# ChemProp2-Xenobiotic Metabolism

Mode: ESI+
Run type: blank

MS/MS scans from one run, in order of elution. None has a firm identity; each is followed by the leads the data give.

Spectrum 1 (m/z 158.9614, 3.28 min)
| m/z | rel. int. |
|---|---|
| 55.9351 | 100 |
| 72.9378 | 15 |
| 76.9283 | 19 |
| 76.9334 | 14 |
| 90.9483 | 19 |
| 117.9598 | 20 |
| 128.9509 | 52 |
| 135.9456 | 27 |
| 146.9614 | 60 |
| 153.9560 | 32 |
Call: Reads as inorganic or metal-containing ion. (p = 0.80)

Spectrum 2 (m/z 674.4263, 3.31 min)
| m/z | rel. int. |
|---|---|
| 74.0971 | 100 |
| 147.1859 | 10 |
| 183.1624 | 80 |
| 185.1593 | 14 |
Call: Fragments with one fitting formula: 74.0971 C4H12N+. Ranked ion formulas (unconfirmed): C38H60NO9+ (65% of fragment height). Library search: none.

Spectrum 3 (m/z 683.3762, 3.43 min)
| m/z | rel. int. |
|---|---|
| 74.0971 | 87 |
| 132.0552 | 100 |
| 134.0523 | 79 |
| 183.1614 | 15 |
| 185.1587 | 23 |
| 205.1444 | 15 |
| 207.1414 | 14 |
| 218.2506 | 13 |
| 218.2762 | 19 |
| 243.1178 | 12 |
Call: Fragments with one fitting formula: 132.0552 C7H6N3+, 74.0971 C4H12N+. Formula: undetermined. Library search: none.

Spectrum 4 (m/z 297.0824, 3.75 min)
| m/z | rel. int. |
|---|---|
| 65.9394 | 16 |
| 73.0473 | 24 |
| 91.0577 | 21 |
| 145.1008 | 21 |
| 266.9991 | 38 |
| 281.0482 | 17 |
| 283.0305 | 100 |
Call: Reads as iron adduct ion (FeC10H25O4S+). (p = 0.68)

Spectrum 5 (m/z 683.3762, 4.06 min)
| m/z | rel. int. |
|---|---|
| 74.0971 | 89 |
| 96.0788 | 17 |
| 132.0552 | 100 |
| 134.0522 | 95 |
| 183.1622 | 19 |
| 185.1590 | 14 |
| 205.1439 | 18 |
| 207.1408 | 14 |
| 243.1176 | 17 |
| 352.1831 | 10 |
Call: Fragments with one fitting formula: 132.0552 C7H6N3+, 74.0971 C4H12N+. Formula: undetermined. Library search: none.

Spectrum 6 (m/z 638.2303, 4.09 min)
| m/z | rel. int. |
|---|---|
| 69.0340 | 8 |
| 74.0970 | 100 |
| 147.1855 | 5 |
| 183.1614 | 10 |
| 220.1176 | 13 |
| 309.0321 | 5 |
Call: Ranked ion formulas (unconfirmed): C26H40NO17+ (73% of fragment height). Under C26H40NO17+: peaks explained: 309.0321 C6H13O14+, 220.1176 C9H18NO5+, 69.0340 C4H5O+. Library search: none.

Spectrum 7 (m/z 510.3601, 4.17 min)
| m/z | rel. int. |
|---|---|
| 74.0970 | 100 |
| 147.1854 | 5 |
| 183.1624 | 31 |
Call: Fragments with one fitting formula: 74.0970 C4H12N+. Ranked ion formulas (unconfirmed): C32H48NO4+ (74% of fragment height). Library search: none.

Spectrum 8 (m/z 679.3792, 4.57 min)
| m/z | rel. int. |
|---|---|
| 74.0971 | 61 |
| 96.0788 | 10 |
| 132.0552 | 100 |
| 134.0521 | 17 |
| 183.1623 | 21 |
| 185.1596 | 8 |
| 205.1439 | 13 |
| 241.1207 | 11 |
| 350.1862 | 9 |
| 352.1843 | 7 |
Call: Fragments with one fitting formula: 132.0552 C7H6N3+, 74.0971 C4H12N+. Formula: undetermined. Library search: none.

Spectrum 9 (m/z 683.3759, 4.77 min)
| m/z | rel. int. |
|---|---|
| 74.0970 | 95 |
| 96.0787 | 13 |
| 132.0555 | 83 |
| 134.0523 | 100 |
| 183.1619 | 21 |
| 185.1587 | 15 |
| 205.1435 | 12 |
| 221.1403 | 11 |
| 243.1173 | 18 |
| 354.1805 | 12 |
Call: Fragments with one fitting formula: 132.0555 C7H6N3+, 74.0970 C4H12N+. Formula: undetermined. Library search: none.

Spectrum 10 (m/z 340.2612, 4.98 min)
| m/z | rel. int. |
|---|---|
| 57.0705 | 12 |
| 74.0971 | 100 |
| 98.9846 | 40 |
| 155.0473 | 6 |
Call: Fragments with one fitting formula: 74.0971 C4H12N+, 57.0705 C4H9+. Formula: undetermined. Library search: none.

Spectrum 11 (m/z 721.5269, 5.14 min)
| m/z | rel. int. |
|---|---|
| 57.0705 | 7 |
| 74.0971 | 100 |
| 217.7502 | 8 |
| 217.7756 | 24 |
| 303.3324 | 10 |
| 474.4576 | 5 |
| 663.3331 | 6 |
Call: Fragments with one fitting formula: 74.0971 C4H12N+, 57.0705 C4H9+. Formula: undetermined. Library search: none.

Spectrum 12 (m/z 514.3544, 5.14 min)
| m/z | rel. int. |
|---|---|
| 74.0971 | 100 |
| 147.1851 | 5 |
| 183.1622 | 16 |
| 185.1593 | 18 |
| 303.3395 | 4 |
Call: Fragments with one fitting formula: 74.0971 C4H12N+. Ranked ion formulas (unconfirmed): C31H48NO5+ (48% of fragment height). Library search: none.

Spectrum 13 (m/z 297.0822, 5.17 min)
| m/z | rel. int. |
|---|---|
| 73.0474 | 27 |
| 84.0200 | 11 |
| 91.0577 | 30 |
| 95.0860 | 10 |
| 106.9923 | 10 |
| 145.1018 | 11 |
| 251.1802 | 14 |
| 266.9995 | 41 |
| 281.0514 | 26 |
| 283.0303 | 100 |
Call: Reads as iron adduct ion (FeC10H25O4S+). (p = 0.68)

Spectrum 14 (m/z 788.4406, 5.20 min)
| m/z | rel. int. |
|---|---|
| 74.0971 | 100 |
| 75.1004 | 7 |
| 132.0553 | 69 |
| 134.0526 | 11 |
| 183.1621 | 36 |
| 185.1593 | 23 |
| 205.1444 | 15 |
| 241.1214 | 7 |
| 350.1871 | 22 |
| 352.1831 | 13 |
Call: Fragments with one fitting formula: 132.0553 C7H6N3+, 74.0971 C4H12N+. Formula: undetermined. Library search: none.

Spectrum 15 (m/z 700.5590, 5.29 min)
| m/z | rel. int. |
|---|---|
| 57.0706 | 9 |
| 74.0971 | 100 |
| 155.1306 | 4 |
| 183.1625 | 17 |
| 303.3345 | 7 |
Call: Fragments with one fitting formula: 74.0971 C4H12N+, 57.0706 C4H9+. Formula: undetermined. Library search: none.

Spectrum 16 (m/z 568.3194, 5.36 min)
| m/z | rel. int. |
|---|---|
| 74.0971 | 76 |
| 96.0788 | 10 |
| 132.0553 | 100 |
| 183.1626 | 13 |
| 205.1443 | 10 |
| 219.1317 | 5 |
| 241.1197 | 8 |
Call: Fragments with one fitting formula: 132.0553 C7H6N3+, 74.0971 C4H12N+. Formula: undetermined. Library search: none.

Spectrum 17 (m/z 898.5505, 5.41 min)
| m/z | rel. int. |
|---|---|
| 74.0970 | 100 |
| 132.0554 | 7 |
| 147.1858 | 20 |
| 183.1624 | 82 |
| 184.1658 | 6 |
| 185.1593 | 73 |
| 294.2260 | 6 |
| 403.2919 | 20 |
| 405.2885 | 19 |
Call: Fragments with one fitting formula: 132.0554 C7H6N3+, 74.0970 C4H12N+. Formula: undetermined. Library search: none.

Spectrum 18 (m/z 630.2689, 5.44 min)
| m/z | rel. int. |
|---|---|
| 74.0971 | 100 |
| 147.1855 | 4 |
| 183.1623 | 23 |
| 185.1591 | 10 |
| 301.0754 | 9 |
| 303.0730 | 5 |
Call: Fragments with one fitting formula: 74.0971 C4H12N+. Ranked ion formulas (unconfirmed): C36H40NO9+ (67% of fragment height). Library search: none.

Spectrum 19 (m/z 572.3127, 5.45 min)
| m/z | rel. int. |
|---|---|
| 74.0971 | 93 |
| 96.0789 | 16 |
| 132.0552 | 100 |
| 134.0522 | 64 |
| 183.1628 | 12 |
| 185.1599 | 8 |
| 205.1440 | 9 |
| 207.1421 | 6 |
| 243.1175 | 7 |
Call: Fragments with one fitting formula: 132.0552 C7H6N3+, 74.0971 C4H12N+. Formula: undetermined. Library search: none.

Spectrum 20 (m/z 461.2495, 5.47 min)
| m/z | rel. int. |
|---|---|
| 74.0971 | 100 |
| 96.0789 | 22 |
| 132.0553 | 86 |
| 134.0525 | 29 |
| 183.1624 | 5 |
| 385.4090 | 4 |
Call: Fragments with one fitting formula: 132.0553 C7H6N3+, 74.0971 C4H12N+. Formula: undetermined. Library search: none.

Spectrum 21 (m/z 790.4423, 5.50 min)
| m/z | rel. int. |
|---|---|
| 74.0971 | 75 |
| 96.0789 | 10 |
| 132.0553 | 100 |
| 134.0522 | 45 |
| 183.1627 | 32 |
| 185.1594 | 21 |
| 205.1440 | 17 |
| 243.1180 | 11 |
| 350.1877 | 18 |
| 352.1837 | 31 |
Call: Fragments with one fitting formula: 132.0553 C7H6N3+, 74.0971 C4H12N+. Formula: undetermined. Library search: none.

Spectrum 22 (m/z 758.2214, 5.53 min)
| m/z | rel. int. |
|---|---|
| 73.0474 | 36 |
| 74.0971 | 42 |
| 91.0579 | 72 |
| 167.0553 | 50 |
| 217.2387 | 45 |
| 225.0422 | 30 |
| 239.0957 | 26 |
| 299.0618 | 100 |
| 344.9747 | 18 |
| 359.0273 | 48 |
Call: Reads as siloxane background ion. (p = 0.95)

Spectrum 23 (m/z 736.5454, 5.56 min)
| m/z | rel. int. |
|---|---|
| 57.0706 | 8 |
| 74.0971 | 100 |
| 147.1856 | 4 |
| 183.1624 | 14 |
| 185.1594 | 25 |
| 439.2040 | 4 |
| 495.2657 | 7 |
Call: Fragments with one fitting formula: 74.0971 C4H12N+, 57.0706 C4H9+. Formula: undetermined. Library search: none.

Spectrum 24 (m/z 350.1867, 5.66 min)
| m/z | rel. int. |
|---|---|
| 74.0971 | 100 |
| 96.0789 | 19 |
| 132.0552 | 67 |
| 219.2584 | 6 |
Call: Fragments with one fitting formula: 132.0552 C7H6N3+, 74.0971 C4H12N+. Formula: undetermined. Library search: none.

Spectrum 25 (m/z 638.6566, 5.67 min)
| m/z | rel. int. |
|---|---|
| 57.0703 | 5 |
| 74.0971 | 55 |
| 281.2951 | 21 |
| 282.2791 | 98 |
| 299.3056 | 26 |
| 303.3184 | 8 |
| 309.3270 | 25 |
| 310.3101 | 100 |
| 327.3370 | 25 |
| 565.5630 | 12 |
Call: Fragments with one fitting formula: 74.0971 C4H12N+, 57.0703 C4H9+. Ranked ion formulas (unconfirmed): C40H84N3O2+ (81% of fragment height). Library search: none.

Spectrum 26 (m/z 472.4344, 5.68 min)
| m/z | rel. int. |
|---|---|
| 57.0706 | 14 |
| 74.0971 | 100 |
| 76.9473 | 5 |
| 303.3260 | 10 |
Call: Best ion formula, uncertain: C28H58NO4+. (p = 0.81).
Assigned peaks: 57.0706 C4H9+; 74.0971 C4H12N+

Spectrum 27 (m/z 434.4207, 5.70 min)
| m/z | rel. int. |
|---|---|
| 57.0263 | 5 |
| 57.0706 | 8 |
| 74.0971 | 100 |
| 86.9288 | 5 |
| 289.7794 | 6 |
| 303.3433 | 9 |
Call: Fragments with one fitting formula: 74.0971 C4H12N+, 57.0706 C4H9+. Formula: undetermined. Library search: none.

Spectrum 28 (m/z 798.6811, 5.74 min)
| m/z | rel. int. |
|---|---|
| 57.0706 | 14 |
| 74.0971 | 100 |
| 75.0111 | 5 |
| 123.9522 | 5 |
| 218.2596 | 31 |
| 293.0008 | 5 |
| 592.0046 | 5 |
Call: Fragments with one fitting formula: 74.0971 C4H12N+, 57.0706 C4H9+. Formula: undetermined. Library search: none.

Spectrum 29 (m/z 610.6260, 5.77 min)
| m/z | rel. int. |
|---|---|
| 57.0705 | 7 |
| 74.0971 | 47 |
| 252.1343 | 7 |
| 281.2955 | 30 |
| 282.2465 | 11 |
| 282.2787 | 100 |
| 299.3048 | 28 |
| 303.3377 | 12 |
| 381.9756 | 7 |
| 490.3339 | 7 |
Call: Fragments with one fitting formula: 74.0971 C4H12N+, 57.0705 C4H9+. Ranked ion formulas (unconfirmed): C38H80N3O2+ (53% of fragment height). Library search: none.

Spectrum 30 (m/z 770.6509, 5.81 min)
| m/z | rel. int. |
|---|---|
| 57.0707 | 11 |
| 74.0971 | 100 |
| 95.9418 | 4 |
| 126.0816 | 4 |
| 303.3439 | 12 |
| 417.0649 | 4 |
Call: Best ion formula, uncertain: C45H88NO8+. (p = 0.65).
Assigned peaks: 57.0707 C4H9+; 74.0971 C4H12N+
